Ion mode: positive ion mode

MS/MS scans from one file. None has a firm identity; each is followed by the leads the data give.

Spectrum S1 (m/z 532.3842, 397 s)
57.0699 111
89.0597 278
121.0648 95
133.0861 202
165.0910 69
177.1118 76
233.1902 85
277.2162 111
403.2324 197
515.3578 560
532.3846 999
[M+NH4]+ of C28H50O8, probably CC(C)(C)CC(C)(C)c1ccc(OCCOCCOCCOCCOCCOCCOCCO)cc1.
Possible structures for C28H50O8 [M+NH4]+ (probability): CC(C)(C)CC(C)(C)c1ccc(OCCOCCOCCOCCOCCOCCOCCO)cc1 (0.77); not listed (0.23)
Peak assignments: 532.3846 C28H54NO8+ precursor; 515.3578 C28H51O8+ (NH3 lost); 403.2324 C20H35O8+ (piece *c1ccc(OCCOCCOCCOCCOCCOCCOCCO)cc1); 277.2162 C18H29O2+ (piece *CCOCCOc1ccc(C(C)(C)CC(C)(C)C)cc1); 233.1902 C16H25O+ (piece *CCOc1ccc(C(C)(C)CC(C)(C)C)cc1); 165.0910 C10H13O2+; 121.0648 C8H9O+; 57.0699 C4H9+ (piece *C(C)(C)C)

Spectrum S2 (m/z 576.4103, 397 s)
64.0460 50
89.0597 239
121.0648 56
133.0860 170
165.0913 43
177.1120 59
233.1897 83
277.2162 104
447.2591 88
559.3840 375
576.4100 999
[M+NH4]+ of C30H54O9, probably Anapoe-X-114, CC(C)(C)CC(C)(C)c1ccc(OCCOCCOCCOCCOCCOCCOCCOCCO)cc1. Class: Benzene and substituted derivatives.
Possible structures for C30H54O9 [M+NH4]+ (probability): Anapoe-X-114, CC(C)(C)CC(C)(C)c1ccc(OCCOCCOCCOCCOCCOCCOCCOCCO)cc1 (0.73); CCCCCCCCc1ccc(OCCOCCOCCOCCOCCOCCOCCOCCO)cc1 (0.05); not listed (0.22)
Peak assignments: 576.4100 C30H58NO9+ precursor; 559.3840 C30H55O9+ (NH3 lost); 447.2591 C22H39O9+ (piece *c1ccc(OCCOCCOCCOCCOCCOCCOCCOCCO)cc1); 277.2162 C18H29O2+ (piece *CCOCCOc1ccc(C(C)(C)CC(C)(C)C)cc1); 233.1897 C16H25O+ (piece *CCOc1ccc(C(C)(C)CC(C)(C)C)cc1); 177.1120 C8H17O4+ (piece *CCOCCOCCOCCO); 165.0913 C10H13O2+; 133.0860 C6H13O3+ (piece *CCOCCOCCO); 121.0648 C8H9O+; 89.0597 C4H9O2+ (piece *CCOCCO)

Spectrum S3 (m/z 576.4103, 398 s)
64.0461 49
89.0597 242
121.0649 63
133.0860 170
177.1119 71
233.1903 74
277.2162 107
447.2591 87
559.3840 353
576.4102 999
[M+NH4]+ of C30H54O9, probably Anapoe-X-114, CC(C)(C)CC(C)(C)c1ccc(OCCOCCOCCOCCOCCOCCOCCOCCO)cc1.
Possible structures for C30H54O9 [M+NH4]+ (probability): Anapoe-X-114, CC(C)(C)CC(C)(C)c1ccc(OCCOCCOCCOCCOCCOCCOCCOCCO)cc1 (0.73); CCCCCCCCc1ccc(OCCOCCOCCOCCOCCOCCOCCOCCO)cc1 (0.05); not listed (0.22)
Peak assignments: 576.4102 C30H58NO9+ precursor; 559.3840 C30H55O9+ (NH3 lost); 447.2591 C22H39O9+ (piece *c1ccc(OCCOCCOCCOCCOCCOCCOCCOCCO)cc1); 277.2162 C18H29O2+ (piece *CCOCCOc1ccc(C(C)(C)CC(C)(C)C)cc1); 233.1903 C16H25O+ (piece *CCOc1ccc(C(C)(C)CC(C)(C)C)cc1); 177.1119 C8H17O4+ (piece *CCOCCOCCOCCO); 133.0860 C6H13O3+ (piece *CCOCCOCCO); 121.0649 C8H9O+; 89.0597 C4H9O2+ (piece *CCOCCO)

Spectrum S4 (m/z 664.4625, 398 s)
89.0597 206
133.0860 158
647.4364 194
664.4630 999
Ion formula probably C34H66NO11+. This scan alone may not settle the call.
Peak assignments: 664.4630 C34H66NO11+ precursor; 647.4364 C34H63O11+ (NH3 lost); 133.0860 C6H13O3+; 89.0597 C4H9O2+

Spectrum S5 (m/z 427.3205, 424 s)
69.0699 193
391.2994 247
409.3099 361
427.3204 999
Ion C28H43O3+, likely [M+H]+ of C28H42O3; structure open.
Peak assignments: 427.3204 C28H43O3+ precursor; 409.3099 C28H41O2+ (H2O lost); 391.2994 C28H39O+ (2 H2O lost); 69.0699 C5H9+

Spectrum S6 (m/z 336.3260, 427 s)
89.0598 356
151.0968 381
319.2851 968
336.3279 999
Ion formula probably C22H42NO+. This scan alone may not settle the call.

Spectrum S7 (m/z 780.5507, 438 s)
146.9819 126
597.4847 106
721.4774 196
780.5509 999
Probably PC 34:2, C42H80NO8P, as [M+Na]+.
Peak assignments: 780.5509 C42H80NNaO8P+ precursor; 721.4774 C39H71NaO8P+ (C3H9N lost); 146.9819 C2H5NaO4P+

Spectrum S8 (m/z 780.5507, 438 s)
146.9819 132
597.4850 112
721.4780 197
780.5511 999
Probably PC 34:2, C42H80NO8P, as [M+Na]+.
Peak assignments: 780.5511 C42H80NNaO8P+ precursor; 721.4780 C39H71NaO8P+ (C3H9N lost); 146.9819 C2H5NaO4P+
